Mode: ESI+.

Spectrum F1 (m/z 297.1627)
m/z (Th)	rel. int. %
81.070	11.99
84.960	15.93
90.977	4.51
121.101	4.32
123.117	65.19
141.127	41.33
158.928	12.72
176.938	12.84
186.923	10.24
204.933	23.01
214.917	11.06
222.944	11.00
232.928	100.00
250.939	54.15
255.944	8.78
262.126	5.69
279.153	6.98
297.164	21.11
Best ion formula, uncertain: C15H25N2O2S+. Another ion of the same compound would help confirm this. Much of the strong signal is not assigned to this ion. Observed at 7.1 min.

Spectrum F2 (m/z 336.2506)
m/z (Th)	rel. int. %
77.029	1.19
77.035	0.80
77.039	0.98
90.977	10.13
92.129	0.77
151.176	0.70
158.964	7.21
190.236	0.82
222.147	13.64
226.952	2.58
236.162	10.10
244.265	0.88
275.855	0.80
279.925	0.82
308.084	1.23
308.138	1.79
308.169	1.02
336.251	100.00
Likely formula C18H35NO3 ([M+Na]+, ion C18H35NNaO3+). Observed at 9.2 min.
Structure candidates for C18H35NO3 [M+Na]+, most likely first: N-palmitoylglycine, CCCCCCCCCCCCCCCC(=O)NCC(=O)O: 0.33; 9-(nonanoylamino)nonanoic Acid, CCCCCCCCC(=O)NCCCCCCCCC(=O)O: 0.06; GABA-C14:0, CCCCCCCCCCCCCC(=O)NCCCC(=O)O: 0.04; not listed: 0.57
Assigned peaks: 77.039 = C6H5+; 222.147 = C11H21NNaO2+; 236.162 = C12H23NNaO2+; 336.251 = C18H35NNaO3+ (precursor)

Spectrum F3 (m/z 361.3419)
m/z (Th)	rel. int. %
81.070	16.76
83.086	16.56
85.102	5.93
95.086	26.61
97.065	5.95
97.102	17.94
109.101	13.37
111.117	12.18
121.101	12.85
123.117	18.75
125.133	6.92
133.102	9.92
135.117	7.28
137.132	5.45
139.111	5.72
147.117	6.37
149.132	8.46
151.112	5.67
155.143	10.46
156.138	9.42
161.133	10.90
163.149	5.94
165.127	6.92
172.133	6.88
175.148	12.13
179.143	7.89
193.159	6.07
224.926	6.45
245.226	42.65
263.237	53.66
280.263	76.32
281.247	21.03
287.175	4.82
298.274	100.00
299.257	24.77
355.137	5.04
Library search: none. No formula scored well. Observed at 9.3 min.

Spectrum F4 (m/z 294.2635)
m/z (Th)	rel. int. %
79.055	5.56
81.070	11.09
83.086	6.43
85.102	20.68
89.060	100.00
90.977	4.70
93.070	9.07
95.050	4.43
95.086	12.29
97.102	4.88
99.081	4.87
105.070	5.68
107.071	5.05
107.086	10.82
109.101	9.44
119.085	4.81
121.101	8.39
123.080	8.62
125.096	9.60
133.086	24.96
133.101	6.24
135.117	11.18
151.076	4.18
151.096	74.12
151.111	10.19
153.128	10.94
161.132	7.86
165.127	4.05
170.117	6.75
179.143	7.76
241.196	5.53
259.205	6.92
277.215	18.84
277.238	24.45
[M+NH4]+ of C15H32O4; a weak lead is 2-[2-(2-nonoxyethoxy)ethoxy]ethanol, CCCCCCCCCOCCOCCOCCO or something close to it. Class: Organooxygen compounds. Observed at 10.0 min.
Structure candidates for C15H32O4 [M+NH4]+, most likely first: 2-[2-(2-nonoxyethoxy)ethoxy]ethanol, CCCCCCCCCOCCOCCOCCO: 0.45; 2-[2-[2-(7-methyloctoxy)ethoxy]ethoxy]ethanol, CC(C)CCCCCCOCCOCCOCCO: 0.04; not listed: 0.51
Assigned peaks: 79.055 = C6H7+; 81.070 = C6H9+; 83.086 = C6H11+; 85.102 = C6H13+; 93.070 = C7H9+; 95.050 = C6H7O+; 95.086 = C7H11+; 97.102 = C7H13+; 99.081 = C6H11O+; 105.070 = C8H9+; 107.071 = C4H11O3+; 107.086 = C8H11+; 109.101 = C8H13+; 119.085 = C9H11+; 121.101 = C9H13+; 123.080 = C8H11O+; 125.096 = C8H13O+; 133.101 = C10H13+; 135.117 = C10H15+; 151.096 = C6H15O4+; 151.111 = C10H15O+; 153.128 = C10H17O+; 161.132 = C12H17+; 277.238 = C15H33O4+ (NH3 lost)

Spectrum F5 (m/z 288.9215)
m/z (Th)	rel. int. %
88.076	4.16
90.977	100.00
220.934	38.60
Reads as inorganic or metal-containing ion. Observed at 9.4 min.

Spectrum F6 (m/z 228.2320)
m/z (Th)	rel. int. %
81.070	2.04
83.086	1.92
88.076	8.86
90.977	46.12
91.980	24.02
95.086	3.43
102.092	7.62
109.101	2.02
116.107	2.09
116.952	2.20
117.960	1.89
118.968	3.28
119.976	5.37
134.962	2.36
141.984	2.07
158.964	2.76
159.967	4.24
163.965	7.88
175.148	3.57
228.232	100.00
The ion is C14H30NO+. A better scan would help confirm this. Observed at 10.7 min.

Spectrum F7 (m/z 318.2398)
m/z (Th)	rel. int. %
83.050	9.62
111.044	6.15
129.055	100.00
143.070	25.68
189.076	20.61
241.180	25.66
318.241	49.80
Best ion formula, uncertain: C18H33NNaO2+. Another ion of the same compound would help confirm this. Observed at 10.4 min.
Assigned peaks: 83.050 = C5H7O+; 111.044 = C6H7O2+; 318.241 = C18H33NNaO2+ (precursor)

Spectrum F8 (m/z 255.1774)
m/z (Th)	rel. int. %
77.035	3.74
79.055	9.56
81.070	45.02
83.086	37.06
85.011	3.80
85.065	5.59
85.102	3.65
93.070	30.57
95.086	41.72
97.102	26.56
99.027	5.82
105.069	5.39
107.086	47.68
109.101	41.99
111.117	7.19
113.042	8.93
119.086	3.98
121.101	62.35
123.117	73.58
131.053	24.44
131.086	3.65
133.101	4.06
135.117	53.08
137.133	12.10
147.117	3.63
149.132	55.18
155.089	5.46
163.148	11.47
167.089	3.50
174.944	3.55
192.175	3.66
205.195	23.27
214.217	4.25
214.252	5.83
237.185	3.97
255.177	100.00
Best ion formula, uncertain: C15H27OS+. Observed at 10.0 min.
Assigned peaks: 79.055 = C6H7+; 81.070 = C6H9+; 83.086 = C6H11+; 85.011 = C4H5S+; 85.065 = C5H9O+; 85.102 = C6H13+; 93.070 = C7H9+; 95.086 = C7H11+; 97.102 = C7H13+; 99.027 = C5H7S+; 105.069 = C8H9+; 107.086 = C8H11+; 109.101 = C8H13+; 111.117 = C8H15+; 113.042 = C6H9S+; 119.086 = C9H11+; 121.101 = C9H13+; 123.117 = C9H15+; 131.053 = C6H11OS+; 131.086 = C10H11+; 133.101 = C10H13+; 135.117 = C10H15+; 137.133 = C10H17+; 147.117 = C11H15+; 149.132 = C11H17+; 155.089 = C9H15S+; 163.148 = C12H19+ (C3H8OS lost); 167.089 = C10H15S+ (C5H12O lost); 205.195 = C15H25+ (H2OS lost); 255.177 = C15H27OS+ (precursor)

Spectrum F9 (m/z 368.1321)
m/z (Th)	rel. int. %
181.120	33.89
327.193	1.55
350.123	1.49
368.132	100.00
Best ion formula, uncertain: C16H27NNaO3S2+. Another ion of the same compound would help confirm this. Observed at 9.8 min.
Assigned peaks: 181.120 = C9H18NaO2+; 350.123 = C16H25NNaO2S2+ (H2O lost); 368.132 = C16H27NNaO3S2+ (precursor)

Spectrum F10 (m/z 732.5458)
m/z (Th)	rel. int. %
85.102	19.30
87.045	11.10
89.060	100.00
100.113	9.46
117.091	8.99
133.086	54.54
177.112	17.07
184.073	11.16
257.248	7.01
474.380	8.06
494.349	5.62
[M+NH4]+ of C36H74O13; a weak lead is CCCCCCCCCCCCOCCOCCOCCOCCOCCOCCOCCOCCOCCOCCOCCOCCO or something close to it. Class: Organooxygen compounds. Observed at 10.7 min.
Structure candidates for C36H74O13 [M+NH4]+, most likely first: CCCCCCCCCCCCOCCOCCOCCOCCOCCOCCOCCOCCOCCOCCOCCOCCO: 0.53; not listed: 0.47
Assigned peaks: 85.102 = C6H13+; 87.045 = C4H7O2+; 89.060 = C4H9O2+; 117.091 = C6H13O2+; 133.086 = C6H13O3+; 177.112 = C8H17O4+; 184.073 = C9H12O4+•; 257.248 = C16H33O2+

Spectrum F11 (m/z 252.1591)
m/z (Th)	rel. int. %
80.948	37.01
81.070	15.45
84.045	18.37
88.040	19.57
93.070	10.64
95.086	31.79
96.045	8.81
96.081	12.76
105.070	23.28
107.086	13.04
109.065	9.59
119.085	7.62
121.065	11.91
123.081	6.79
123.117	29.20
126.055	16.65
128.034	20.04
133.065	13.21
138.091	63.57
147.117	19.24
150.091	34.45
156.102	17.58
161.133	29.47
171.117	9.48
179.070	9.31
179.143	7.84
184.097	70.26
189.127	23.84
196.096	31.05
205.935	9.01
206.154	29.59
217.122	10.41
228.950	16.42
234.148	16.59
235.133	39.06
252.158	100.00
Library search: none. Ranked ion formulas (unconfirmed): C14H22NO3+ (52% of fragment height). The first would be C14H21NO3 as [M+H]+. If C14H22NO3+: fragment formulas: 235.133 C14H19O3+, 217.122 C14H17O2+, 206.154 C13H20NO+, 196.096 C10H14NO3+, 189.127 C13H17O+, 184.097 C9H14NO3+, 179.143 C12H19O+, 179.070 C10H11O3+, 171.117 C13H15+, 161.133 C12H17+, 156.102 C8H14NO2+, 150.091 C9H12NO+, 147.117 C11H15+, 138.091 C8H12NO+, 133.065 C9H9O+, 128.034 C5H6NO3+, 126.055 C6H8NO2+, 123.117 C9H15+, 123.081 C8H11O+, 121.065 C8H9O+, 119.085 C9H11+, 109.065 C7H9O+, 107.086 C8H11+, 105.070 C8H9+, 96.081 C6H10N+, 96.045 C5H6NO+, 95.086 C7H11+, 93.070 C7H9+, 88.040 C3H6NO2+, 84.045 C4H6NO+, 81.070 C6H9+. Mass differences fit NH3 to 235.133, CH2O2 to 206.154, C4H8 to 196.096, C5H8 to 184.097. Observed at 7.5 min.

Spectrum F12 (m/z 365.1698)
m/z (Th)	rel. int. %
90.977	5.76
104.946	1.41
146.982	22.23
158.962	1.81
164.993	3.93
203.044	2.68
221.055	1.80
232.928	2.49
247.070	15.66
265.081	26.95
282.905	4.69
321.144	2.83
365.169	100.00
Likely bis(2-butoxyethyl) 2-hydroxyethyl phosphate, CCCCOCCOP(=O)(OCCO)OCCOCCCC (C14H31O7P, [M+Na]+). Observed at 8.1 min.
Structure candidates for C14H31O7P [M+Na]+, most likely first: bis(2-butoxyethyl) 2-hydroxyethyl phosphate, CCCCOCCOP(=O)(OCCO)OCCOCCCC: 0.73; not listed: 0.27
Assigned peaks: 146.982 = C2H5NaO4P+; 164.993 = C2H7NaO5P+; 221.055 = C6H15NaO5P+; 247.070 = C8H17NaO5P+; 265.081 = C8H19NaO6P+; 321.144 = C12H27NaO6P+ (C2H4O lost); 365.169 = C14H31NaO7P+ (precursor)

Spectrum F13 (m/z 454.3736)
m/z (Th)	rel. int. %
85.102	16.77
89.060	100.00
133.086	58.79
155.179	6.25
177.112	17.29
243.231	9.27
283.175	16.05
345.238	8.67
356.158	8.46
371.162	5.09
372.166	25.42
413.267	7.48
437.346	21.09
[M+NH4]+ of C23H48O7; a weak lead is CCCCCCCCCCCOCCOCCOCCOCCOCCOCCO or something close to it. Observed at 10.6 min.
Structure candidates for C23H48O7 [M+NH4]+, most likely first: CCCCCCCCCCCOCCOCCOCCOCCOCCOCCO: 0.64; not listed: 0.36
Assigned peaks: 85.102 = C6H13+; 89.060 = C4H9O2+; 133.086 = C6H13O3+; 155.179 = C11H23+; 177.112 = C8H17O4+; 283.175 = C12H27O7+

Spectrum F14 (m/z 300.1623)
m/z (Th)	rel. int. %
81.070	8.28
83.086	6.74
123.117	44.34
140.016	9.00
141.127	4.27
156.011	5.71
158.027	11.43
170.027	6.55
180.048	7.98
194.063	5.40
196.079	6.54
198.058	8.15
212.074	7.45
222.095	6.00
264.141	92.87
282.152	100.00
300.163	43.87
Likely formula C15H25NO3S ([M+H]+, ion C15H26NO3S+). Observed at 9.3 min.
Assigned peaks: 81.070 = C6H9+; 83.086 = C6H11+; 123.117 = C9H15+; 140.016 = C6H6NOS+; 141.127 = C9H17O+; 156.011 = C6H6NO2S+; 158.027 = C6H8NO2S+; 170.027 = C7H8NO2S+; 196.079 = C10H14NOS+; 198.058 = C9H12NO2S+; 212.074 = C10H14NO2S+ (C5H12O lost); 222.095 = C12H16NOS+ (C3H10O2 lost); 264.141 = C15H22NOS+ (2 H2O lost); 282.152 = C15H24NO2S+ (H2O lost); 300.163 = C15H26NO3S+ (precursor)

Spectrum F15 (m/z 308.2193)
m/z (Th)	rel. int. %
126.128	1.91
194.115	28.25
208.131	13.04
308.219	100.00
Likely formula C16H31NO3 ([M+Na]+, ion C16H31NNaO3+). Observed at 7.9 min.
Assigned peaks: 126.128 = C8H16N+; 194.115 = C9H17NNaO2+; 208.131 = C10H19NNaO2+; 308.219 = C16H31NNaO3+ (precursor)

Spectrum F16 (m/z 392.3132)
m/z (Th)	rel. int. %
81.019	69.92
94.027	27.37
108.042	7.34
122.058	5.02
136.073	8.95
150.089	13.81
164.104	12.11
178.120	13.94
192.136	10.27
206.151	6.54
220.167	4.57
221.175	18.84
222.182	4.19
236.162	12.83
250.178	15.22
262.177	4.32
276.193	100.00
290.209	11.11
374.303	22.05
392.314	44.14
Best ion formula, uncertain: C22H43NNaO3+. Observed at 10.8 min.
Assigned peaks: 94.027 = C3H5NNaO+; 108.042 = C4H7NNaO+; 122.058 = C5H9NNaO+; 136.073 = C6H11NNaO+; 150.089 = C7H13NNaO+; 164.104 = C8H15NNaO+; 178.120 = C9H17NNaO+; 192.136 = C10H19NNaO+; 206.151 = C11H21NNaO+; 220.167 = C12H23NNaO+; 236.162 = C12H23NNaO2+; 250.178 = C13H25NNaO2+; 276.193 = C15H27NNaO2+; 374.303 = C22H41NNaO2+ (H2O lost); 392.314 = C22H43NNaO3+ (precursor)

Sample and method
MS platform: Q Exactive
Run type: standard
Method: Q Exactive, positive mode, top5 DDA
Data set: Pseudonitzschia Cell Extracts 191228
MassIVE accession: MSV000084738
